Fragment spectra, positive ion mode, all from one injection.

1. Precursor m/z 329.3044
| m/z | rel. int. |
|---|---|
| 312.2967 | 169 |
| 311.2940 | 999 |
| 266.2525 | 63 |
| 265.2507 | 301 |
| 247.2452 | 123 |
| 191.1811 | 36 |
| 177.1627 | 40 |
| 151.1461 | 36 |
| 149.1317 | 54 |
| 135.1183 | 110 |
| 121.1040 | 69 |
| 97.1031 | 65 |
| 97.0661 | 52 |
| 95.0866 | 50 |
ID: Ion C20H41O3+, likely [M+H]+ of C20H40O3; structure open. This scan alone may not settle the call. Retention time: 625 s.
Annotated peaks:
  95.0866 = C7H11+
  97.0661 = C6H9O+
  311.2940 = C20H39O2+ loss of H2O

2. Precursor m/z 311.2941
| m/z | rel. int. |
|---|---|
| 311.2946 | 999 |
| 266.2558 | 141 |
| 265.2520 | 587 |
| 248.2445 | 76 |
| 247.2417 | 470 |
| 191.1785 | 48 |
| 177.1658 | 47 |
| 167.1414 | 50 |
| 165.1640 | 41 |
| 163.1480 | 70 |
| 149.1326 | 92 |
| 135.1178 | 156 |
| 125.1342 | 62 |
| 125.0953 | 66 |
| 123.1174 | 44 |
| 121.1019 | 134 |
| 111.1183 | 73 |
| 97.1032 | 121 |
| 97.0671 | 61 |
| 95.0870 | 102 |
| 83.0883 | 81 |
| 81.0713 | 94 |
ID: Ion C20H39O2+, likely [M+H]+ of C20H38O2; structure open. This scan alone may not settle the call. Retention time: 625 s.
Annotated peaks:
  121.1019 = C9H13+
  123.1174 = C9H15+
  135.1178 = C10H15+
  149.1326 = C11H17+
  163.1480 = C12H19+
  165.1640 = C12H21+
  247.2417 = C18H31+ loss of C2H8O2
  265.2520 = C18H33O+ loss of C2H6O
  311.2946 = precursor

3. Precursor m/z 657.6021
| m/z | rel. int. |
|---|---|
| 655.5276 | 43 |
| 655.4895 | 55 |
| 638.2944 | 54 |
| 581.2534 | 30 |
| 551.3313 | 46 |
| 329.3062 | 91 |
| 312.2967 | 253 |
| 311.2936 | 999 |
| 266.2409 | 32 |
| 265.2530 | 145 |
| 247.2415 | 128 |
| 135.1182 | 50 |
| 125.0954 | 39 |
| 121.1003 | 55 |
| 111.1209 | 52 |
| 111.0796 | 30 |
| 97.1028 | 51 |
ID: Best ion formula, uncertain: C40H81O6+. This ion alone may not settle the call. Retention time: 628 s.
Annotated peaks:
  135.1182 = C10H15+
  247.2415 = C18H31+
  265.2530 = C18H33O+
  311.2936 = C20H39O2+
  329.3062 = C20H41O3+

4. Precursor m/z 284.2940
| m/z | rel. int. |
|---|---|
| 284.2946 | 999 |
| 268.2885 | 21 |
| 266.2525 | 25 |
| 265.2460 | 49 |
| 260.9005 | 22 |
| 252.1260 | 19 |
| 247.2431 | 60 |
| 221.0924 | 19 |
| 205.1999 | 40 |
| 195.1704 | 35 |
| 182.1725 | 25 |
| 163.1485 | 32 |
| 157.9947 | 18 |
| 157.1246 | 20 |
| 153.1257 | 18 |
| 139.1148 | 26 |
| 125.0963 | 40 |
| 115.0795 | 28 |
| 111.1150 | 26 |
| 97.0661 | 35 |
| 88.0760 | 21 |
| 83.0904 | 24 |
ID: Best ion formula, uncertain: C18H38NO+. Retention time: 631 s.

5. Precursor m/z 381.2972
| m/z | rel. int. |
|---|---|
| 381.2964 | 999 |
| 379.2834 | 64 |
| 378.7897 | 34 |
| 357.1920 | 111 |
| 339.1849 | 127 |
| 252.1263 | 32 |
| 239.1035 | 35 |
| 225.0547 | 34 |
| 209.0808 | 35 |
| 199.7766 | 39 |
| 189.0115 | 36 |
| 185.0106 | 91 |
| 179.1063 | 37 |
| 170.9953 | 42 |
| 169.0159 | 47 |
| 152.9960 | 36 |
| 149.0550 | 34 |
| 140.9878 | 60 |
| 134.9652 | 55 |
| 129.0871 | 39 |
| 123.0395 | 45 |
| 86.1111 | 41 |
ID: Best ion formula, uncertain: C21H42NaO4+. This scan alone may not settle the call. Retention time: 632 s.

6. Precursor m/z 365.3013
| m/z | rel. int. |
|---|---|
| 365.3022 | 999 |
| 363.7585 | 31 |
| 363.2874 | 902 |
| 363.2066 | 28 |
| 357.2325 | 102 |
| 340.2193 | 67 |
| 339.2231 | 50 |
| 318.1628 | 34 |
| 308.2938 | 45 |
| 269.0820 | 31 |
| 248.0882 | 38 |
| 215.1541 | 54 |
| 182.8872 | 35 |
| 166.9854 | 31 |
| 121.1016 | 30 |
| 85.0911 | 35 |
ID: Best ion formula, uncertain: C21H42NaO3+. This scan alone may not settle the call. Retention time: 633 s.

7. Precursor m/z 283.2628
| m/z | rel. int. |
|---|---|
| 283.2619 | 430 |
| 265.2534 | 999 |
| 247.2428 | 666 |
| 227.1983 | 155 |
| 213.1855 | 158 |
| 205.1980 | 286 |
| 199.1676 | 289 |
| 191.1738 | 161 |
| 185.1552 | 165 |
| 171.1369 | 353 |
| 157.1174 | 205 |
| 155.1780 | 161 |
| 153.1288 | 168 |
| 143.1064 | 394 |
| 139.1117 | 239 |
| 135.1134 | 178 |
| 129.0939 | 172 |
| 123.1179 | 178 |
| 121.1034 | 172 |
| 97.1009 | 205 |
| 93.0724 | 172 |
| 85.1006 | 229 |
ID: Ion C18H35O2+, likely [M+H]+ of C18H34O2; structure open. Class: Fatty Acyls. Retention time: 635 s.
Annotated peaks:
  85.1006 = C6H13+
  97.1009 = C7H13+
  123.1179 = C9H15+
  139.1117 = C9H15O+
  143.1064 = C8H15O2+
  153.1288 = C10H17O+
  185.1552 = C11H21O2+ loss of C7H14
  213.1855 = C13H25O2+ loss of C5H10
  247.2428 = C18H31+ loss of 2 H2O
  265.2534 = C18H33O+ loss of H2O
  283.2619 = precursor

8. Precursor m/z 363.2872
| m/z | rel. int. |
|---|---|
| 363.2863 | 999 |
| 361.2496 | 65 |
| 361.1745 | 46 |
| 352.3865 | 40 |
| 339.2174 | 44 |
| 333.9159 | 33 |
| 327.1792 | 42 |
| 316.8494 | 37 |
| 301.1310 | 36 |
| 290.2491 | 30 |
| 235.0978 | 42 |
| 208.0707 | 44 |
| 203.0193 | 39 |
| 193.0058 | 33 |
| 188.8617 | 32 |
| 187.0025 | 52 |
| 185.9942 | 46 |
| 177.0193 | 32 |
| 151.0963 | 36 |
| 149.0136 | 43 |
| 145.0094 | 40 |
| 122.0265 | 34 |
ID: Best ion formula, uncertain: C21H40NaO3+. This ion alone may not settle the call. Retention time: 636 s.

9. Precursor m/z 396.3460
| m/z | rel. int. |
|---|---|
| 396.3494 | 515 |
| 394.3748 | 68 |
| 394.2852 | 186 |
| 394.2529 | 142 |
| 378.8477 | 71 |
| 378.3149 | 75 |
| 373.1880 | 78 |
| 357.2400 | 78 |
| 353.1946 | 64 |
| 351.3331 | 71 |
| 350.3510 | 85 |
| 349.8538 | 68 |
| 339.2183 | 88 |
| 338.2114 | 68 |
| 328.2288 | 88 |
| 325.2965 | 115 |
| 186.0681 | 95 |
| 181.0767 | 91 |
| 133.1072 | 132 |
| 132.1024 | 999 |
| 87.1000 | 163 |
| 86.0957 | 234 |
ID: Tentatively the lipid FA 18:1 amide of leucine (C24H45NO3, [M+H]+). Retention time: 637 s.
Annotated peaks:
  132.1024 = C6H14NO2+
  396.3494 = precursor

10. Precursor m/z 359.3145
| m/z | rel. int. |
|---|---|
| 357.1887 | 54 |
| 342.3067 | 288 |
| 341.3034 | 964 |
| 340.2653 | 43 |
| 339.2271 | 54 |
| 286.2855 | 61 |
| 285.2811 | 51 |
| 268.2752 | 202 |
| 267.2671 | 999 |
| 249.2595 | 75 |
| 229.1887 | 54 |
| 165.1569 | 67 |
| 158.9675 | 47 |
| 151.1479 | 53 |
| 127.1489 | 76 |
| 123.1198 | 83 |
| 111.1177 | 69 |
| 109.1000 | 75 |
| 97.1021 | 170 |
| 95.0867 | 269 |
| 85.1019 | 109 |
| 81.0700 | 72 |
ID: The ion is C21H43O4+. This scan alone may not settle the call. Retention time: 640 s.

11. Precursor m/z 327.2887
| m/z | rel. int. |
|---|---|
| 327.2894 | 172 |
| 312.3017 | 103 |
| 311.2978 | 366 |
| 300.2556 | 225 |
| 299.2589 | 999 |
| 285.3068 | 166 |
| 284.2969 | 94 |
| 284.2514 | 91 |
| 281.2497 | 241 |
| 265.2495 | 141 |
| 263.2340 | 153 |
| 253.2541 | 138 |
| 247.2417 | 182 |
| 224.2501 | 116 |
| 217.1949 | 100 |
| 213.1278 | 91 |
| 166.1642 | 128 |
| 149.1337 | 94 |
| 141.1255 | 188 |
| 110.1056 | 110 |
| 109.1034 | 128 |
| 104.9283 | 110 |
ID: Best ion formula, uncertain: C20H39O3+. Retention time: 640 s.

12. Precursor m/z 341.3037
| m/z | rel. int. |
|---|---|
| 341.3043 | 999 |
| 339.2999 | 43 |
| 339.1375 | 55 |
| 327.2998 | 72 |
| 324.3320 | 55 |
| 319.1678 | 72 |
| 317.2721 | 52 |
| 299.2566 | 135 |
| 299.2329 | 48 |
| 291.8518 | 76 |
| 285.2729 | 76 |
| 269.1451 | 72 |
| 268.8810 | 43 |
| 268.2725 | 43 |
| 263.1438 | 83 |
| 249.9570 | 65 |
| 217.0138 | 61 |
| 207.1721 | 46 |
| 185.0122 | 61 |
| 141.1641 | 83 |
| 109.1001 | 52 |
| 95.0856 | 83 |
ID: Best ion formula, uncertain: C21H41O3+. This scan alone may not settle the call. Retention time: 641 s.

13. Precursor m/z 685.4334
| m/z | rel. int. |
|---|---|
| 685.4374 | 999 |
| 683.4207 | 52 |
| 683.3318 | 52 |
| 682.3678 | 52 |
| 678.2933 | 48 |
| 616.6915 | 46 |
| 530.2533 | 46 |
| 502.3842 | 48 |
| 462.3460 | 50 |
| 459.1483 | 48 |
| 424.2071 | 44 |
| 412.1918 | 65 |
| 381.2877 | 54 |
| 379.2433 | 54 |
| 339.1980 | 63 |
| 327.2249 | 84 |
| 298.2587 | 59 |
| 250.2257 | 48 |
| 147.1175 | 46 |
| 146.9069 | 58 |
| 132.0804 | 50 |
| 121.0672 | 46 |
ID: Best ion formula, uncertain: C42H63NaO4P+. This ion alone may not settle the call. Retention time: 649 s.

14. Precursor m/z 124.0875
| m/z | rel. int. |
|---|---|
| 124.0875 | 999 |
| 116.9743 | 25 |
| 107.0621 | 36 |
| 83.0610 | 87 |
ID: The ion is C6H10N3+. This scan alone may not settle the call. Retention time: 656 s.
Annotated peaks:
  83.0610 = C4H7N2+ loss of C2H3N
  124.0875 = precursor

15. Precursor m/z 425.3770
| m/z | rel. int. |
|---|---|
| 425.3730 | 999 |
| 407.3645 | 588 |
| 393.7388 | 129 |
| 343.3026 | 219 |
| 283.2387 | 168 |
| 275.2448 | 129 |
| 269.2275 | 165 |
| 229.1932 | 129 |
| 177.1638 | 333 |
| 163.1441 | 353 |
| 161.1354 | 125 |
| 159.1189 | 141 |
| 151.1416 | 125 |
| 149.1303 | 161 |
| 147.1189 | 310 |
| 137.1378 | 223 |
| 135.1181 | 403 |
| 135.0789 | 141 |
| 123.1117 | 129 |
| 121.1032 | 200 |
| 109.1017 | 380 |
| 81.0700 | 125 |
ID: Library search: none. No confident formula. Low-mass fragments fit 163.1441 C7H19N2O2+, 135.1181 C10H15+, 109.1017 C8H13+, 81.0700 C6H9+. Retention time: 659 s.

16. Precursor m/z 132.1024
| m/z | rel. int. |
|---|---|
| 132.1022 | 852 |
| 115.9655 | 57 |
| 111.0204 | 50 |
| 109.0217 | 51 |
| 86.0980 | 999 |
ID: The ion is C6H14NO2+. This scan alone may not settle the call. Retention time: 660 s.

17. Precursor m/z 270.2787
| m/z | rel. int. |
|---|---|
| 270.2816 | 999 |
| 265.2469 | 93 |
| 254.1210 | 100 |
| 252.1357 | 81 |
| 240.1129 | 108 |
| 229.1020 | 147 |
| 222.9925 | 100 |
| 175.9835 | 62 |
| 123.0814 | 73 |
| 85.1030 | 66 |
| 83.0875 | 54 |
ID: Best ion formula, uncertain: C17H36NO+. This scan alone may not settle the call. Retention time: 661 s.

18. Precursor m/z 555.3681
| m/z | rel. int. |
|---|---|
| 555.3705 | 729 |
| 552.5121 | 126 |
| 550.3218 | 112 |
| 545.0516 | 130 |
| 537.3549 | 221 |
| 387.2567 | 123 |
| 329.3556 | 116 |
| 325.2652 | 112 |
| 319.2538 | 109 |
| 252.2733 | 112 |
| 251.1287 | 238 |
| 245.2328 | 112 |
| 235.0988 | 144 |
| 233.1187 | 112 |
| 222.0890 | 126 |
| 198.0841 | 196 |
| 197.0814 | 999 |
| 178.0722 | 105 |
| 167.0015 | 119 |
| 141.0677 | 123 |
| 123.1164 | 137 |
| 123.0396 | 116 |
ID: Best ion formula, uncertain: C34H51O6+. Retention time: 663 s.

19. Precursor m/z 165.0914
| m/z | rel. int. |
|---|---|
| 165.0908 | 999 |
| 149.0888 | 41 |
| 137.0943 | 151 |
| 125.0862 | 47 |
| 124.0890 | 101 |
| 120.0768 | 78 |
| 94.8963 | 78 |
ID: The ion is C10H13O2+. This scan alone may not settle the call. Retention time: 669 s.

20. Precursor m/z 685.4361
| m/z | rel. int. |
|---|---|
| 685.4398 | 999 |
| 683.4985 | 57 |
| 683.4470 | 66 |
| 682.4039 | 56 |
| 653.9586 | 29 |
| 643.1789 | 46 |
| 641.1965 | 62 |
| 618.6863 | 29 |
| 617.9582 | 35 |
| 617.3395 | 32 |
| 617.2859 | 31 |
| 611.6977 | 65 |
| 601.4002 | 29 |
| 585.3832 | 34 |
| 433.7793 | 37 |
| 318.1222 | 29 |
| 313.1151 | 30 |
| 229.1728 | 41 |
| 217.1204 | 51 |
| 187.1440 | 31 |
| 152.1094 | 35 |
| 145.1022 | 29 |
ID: Best ion formula, uncertain: C42H63NaO4P+. This ion alone may not settle the call. Retention time: 673 s.

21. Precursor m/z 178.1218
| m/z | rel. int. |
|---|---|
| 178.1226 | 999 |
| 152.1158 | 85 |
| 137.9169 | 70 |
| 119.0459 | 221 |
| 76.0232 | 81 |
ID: The ion is C11H16NO+. This scan alone may not settle the call. Retention time: 673 s.

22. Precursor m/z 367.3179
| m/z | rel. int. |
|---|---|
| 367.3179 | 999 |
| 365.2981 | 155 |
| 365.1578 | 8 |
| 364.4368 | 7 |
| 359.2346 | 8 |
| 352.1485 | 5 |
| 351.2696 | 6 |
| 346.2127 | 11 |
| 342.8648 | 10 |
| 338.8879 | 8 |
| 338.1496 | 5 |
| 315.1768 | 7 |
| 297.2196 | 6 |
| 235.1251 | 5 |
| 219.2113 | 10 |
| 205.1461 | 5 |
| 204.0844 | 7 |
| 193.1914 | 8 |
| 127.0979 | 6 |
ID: Best ion formula, uncertain: C21H44NaO3+. This scan alone may not settle the call. Retention time: 677 s.

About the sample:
Source: Mus musculus
Instrument: maXis
Preparation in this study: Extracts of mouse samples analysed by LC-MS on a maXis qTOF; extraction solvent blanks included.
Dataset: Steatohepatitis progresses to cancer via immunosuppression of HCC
